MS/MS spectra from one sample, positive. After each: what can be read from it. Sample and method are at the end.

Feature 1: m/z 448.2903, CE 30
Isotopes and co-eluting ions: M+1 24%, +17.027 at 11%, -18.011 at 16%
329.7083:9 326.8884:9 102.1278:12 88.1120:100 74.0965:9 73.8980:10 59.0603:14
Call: Low-mass fragments fit 102.1278 C6H16N+, 88.1120 C5H14N+, 74.0965 C4H12N+, 59.0603 C2H7N2+. No confident formula. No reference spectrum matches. Eluted at 19.8 min.

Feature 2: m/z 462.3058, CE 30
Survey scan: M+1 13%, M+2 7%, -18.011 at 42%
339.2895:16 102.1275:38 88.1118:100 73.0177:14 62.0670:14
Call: Formula candidates: C23H44NO8+ 0.74. Under C23H44NO8+: assigned ions: 339.2895 C21H39O3+, 102.1275 C6H16N+, 88.1118 C5H14N+. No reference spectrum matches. Eluted at 19.8 min.

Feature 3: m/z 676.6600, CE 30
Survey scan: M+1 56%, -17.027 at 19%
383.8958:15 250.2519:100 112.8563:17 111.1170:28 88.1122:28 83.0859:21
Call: Ion C44H86NO3+, likely [M+H]+ of C44H85NO3; structure open. Likely class: Sphingolipids. Eluted at 19.8 min.
Peak assignments: 250.2519 C17H32N+; 111.1170 C8H15+; 88.1122 C5H14N+; 83.0859 C6H11+

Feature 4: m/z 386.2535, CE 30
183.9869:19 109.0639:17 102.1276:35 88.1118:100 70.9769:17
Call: Ion formula probably C20H36NO6+. The spectrum may be mixed. Eluted at 19.8 min.
Peak assignments: 109.0639 C7H9O+; 102.1276 C6H16N+; 88.1118 C5H14N+

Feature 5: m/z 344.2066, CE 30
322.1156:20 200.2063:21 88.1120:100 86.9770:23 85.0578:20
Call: Ion formula probably C17H30NO6+. This ion alone may not settle the call. The spectrum may be mixed. Eluted at 19.8 min.
Peak assignments: 88.1120 C5H14N+

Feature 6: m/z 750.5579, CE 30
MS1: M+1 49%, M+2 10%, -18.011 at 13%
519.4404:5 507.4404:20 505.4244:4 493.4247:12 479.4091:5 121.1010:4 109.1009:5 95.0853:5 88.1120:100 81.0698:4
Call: Low-mass fragments fit 95.0853 C7H11+, 88.1120 C5H14N+. Formula candidates: C47H77NO4P+ 0.26. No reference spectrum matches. Eluted at 19.8 min.

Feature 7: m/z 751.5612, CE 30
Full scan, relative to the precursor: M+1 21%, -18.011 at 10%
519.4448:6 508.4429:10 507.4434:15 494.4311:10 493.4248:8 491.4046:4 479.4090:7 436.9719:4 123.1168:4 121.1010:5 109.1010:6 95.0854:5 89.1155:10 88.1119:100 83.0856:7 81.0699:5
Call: Low-mass fragments fit 109.1010 C8H13+, 88.1119 C5H14N+, 83.0856 C6H11+. No confident formula. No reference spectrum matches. Eluted at 19.8 min.

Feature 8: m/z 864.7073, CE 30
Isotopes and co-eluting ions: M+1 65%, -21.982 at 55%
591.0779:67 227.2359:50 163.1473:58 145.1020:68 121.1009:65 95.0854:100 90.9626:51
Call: Ion formula probably C55H94NO6+. Eluted at 19.8 min.
Peak assignments: 227.2359 C15H31O+; 163.1473 C12H19+; 121.1009 C9H13+; 95.0854 C7H11+

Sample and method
Source: Caenorhabditis elegans
MS platform: Thermo Orbitrap ID-X Tribrid
Method: positive mode lipidomics, C18
Time: day 1 adult
Genotype: osm-8(dr170) mutant
Material: whole worms (day 1 adults)
Medium: NGM plates with OP50, 51 mM NaCl
Sample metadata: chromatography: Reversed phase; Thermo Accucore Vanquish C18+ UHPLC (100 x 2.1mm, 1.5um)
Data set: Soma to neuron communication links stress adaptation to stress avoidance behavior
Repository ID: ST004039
